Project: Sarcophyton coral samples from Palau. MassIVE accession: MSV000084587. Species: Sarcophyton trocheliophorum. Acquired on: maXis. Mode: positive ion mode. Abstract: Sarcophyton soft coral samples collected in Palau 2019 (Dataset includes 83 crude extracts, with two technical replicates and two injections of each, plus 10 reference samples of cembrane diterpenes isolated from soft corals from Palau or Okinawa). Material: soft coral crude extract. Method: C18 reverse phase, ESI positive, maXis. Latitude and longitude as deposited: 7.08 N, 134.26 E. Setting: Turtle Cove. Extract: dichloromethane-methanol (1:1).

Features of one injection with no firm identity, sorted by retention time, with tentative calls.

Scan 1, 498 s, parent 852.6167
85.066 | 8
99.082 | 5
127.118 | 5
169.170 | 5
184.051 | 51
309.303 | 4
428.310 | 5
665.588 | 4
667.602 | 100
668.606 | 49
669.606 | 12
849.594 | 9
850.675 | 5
Best ion formula, uncertain: C48H87NO9P+.

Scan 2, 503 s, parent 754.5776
85.065 | 8 = C5H9O+
184.049 | 25
203.158 | 15
269.214 | 9
294.298 | 10
307.284 | 12
330.269 | 16
361.264 | 92
362.268 | 27
392.284 | 32
611.535 | 11
613.555 | 100 = C41H73O3+
614.560 | 43
615.559 | 16
Best ion formula, uncertain: C43H81NO7P+. Estimated probability 0.52.

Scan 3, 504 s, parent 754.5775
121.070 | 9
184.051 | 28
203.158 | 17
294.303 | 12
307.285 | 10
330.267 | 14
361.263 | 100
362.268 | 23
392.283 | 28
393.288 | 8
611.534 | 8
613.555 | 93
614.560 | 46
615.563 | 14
Best ion formula, uncertain: C43H81NO7P+.

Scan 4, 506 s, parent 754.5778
85.064 | 9 = C5H9O+
95.052 | 10
133.072 | 8
184.051 | 26
203.158 | 12
269.211 | 10 = C16H29O3+
307.285 | 13
330.268 | 14
361.264 | 76
362.268 | 22
392.285 | 20
613.555 | 100 = C41H73O3+
614.557 | 60
615.568 | 11
Best ion formula, uncertain: C43H81NO7P+. Estimated probability 0.52.

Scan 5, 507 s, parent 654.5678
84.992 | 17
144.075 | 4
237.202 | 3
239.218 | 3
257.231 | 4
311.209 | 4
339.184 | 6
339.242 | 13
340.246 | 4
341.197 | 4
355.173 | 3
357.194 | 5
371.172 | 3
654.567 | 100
Not annotated.

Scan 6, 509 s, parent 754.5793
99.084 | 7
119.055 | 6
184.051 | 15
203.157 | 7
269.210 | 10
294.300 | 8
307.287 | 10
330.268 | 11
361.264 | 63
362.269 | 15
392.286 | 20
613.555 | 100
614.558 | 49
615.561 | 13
Best ion formula, uncertain: C43H81NO7P+.

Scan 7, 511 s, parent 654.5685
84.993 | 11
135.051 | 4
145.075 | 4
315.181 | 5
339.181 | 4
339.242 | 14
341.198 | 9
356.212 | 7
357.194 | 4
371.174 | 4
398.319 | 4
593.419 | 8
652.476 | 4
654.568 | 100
No confident match or formula.

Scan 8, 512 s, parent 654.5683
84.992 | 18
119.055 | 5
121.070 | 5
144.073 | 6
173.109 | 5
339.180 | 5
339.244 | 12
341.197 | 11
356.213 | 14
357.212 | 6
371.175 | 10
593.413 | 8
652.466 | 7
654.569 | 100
Unknown.

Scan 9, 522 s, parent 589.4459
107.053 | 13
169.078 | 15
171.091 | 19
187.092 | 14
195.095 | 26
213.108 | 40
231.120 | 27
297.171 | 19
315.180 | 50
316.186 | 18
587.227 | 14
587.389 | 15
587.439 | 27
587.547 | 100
Fragments with one fitting formula: 171.091 C11H11N2+.

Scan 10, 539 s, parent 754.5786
85.066 | 11
184.051 | 34
203.159 | 10
330.268 | 9
359.246 | 8
361.265 | 45
362.267 | 10
392.284 | 12
611.534 | 7
613.554 | 100 = C41H73O3+
614.556 | 52
615.561 | 10
687.485 | 43
688.487 | 17
Best ion formula, uncertain: C43H81NO7P+. Estimated probability 0.54.

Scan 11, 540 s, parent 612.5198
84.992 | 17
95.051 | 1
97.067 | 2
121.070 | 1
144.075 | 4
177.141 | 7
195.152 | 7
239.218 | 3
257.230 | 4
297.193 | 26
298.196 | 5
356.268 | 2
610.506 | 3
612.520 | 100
Ranked ion formulas (unconfirmed): C36H70NO6+ 0.28.

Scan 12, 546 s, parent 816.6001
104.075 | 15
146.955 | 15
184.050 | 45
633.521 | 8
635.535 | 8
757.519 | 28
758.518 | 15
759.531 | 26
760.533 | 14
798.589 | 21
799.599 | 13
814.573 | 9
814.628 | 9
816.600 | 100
Mass differences fit H2O to 798.589.

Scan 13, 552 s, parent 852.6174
113.101 | 6
184.051 | 57 = C12H8O2+•
425.298 | 6
428.310 | 9
665.586 | 17
667.605 | 100 = C45H79O3+
668.605 | 44
669.607 | 11
685.468 | 18 = C37H68NO8P+•
686.468 | 7
687.481 | 13
688.483 | 6
849.716 | 9
850.699 | 11
Best ion formula, uncertain: C48H87NO9P+. Estimated probability 0.52.

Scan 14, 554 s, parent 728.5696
184.051 | 12
259.225 | 18
272.243 | 17
276.253 | 100 = C15H34NO3+
277.256 | 23
294.264 | 9
309.229 | 11 = C18H31NO3+•
313.261 | 38
314.263 | 10
368.308 | 14 = C26H40O+•
530.491 | 30
531.495 | 11
548.500 | 17
710.560 | 9
Probably HexCer 35:2;O3, C41H77NO9, as [M+H]+. Estimated probability 0.79.

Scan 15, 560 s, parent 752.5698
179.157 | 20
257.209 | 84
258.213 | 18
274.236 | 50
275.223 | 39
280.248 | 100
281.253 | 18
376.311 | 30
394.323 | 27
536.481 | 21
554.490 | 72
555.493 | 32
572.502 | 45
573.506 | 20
Best ion formula, uncertain: C43H78NO9+. This ion alone may not settle the call.

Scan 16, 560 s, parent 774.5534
184.050 | 12 = C10H9NaO2+•
185.053 | 1
262.237 | 1
346.262 | 2
347.265 | 1
500.483 | 1 = C34H62NO+
518.489 | 1 = C32H65NNaO2+
612.498 | 2
613.505 | 1 = C36H69O7+
771.517 | 1
772.622 | 1
774.553 | 100 = C43H77NNaO9+ precursor
A weak lead: HexCer 37:4;O3, C43H77NO9, [M+Na]+. This scan alone may not settle the call. Estimated probability 0.70.

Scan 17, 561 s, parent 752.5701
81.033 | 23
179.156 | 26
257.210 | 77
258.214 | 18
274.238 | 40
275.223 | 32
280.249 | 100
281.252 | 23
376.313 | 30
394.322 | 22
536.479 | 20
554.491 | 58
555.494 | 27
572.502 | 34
Best ion formula, uncertain: C43H78NO9+.

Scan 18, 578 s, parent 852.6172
85.065 | 8 = C5H9O+
128.114 | 7
184.051 | 49
428.308 | 8
546.184 | 18
576.199 | 17
577.201 | 8
665.588 | 21 = C45H77O3+
666.589 | 7
667.603 | 100 = C45H79O3+
668.604 | 44
669.610 | 14
687.480 | 7
852.620 | 7 = C48H87NO9P+ precursor
Best ion formula, uncertain: C48H87NO9P+. Estimated probability 0.52.

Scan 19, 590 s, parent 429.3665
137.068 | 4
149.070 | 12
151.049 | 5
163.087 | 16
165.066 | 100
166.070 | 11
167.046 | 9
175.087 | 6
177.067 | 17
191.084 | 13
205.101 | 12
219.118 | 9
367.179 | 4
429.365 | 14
No annotation.

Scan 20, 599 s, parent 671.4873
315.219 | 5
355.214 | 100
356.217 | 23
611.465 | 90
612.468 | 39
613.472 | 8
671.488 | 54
Best ion formula, uncertain: C39H68NaO7+.

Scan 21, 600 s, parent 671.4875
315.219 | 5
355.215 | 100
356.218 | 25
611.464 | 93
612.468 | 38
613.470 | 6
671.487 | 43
Best ion formula, uncertain: C39H68NaO7+.

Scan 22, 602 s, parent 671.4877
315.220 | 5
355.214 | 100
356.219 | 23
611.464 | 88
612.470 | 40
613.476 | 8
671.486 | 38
Best ion formula, uncertain: C39H68NaO7+.

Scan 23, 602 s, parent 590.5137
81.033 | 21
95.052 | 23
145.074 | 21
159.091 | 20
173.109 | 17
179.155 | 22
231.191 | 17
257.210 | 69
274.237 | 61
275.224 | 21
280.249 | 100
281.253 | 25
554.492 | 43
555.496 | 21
Mass differences fit 2 H2O to 554.492. Fragments with one fitting formula: 81.033 C5H5O+.

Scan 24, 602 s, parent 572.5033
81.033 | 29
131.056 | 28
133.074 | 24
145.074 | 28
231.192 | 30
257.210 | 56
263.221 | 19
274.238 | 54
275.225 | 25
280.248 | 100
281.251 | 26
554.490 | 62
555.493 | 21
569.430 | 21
Unassigned.

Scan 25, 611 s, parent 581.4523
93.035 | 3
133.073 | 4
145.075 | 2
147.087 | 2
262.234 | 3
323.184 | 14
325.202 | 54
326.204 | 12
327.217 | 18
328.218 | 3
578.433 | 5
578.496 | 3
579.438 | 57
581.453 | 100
Ranked ion formulas (unconfirmed): C33H61N2O6+ 0.09.

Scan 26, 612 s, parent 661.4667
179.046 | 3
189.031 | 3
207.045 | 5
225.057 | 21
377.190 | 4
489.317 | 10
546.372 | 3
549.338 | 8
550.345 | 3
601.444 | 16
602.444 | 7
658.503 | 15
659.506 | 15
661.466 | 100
Best ion formula, uncertain: C37H66NaO8+.

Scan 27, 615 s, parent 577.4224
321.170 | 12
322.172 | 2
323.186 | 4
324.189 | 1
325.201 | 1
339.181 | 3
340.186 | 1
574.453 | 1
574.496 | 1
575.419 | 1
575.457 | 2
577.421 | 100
Ranked ion formulas (unconfirmed): C33H57N2O6+ 0.40.

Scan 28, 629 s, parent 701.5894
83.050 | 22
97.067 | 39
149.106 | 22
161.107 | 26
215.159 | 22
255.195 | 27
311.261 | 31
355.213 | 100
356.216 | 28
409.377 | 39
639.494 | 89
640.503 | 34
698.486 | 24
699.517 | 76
Unassigned.

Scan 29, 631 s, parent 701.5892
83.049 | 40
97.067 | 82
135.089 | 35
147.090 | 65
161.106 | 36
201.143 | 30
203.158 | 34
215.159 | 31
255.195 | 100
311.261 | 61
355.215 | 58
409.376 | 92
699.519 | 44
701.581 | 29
Unknown.
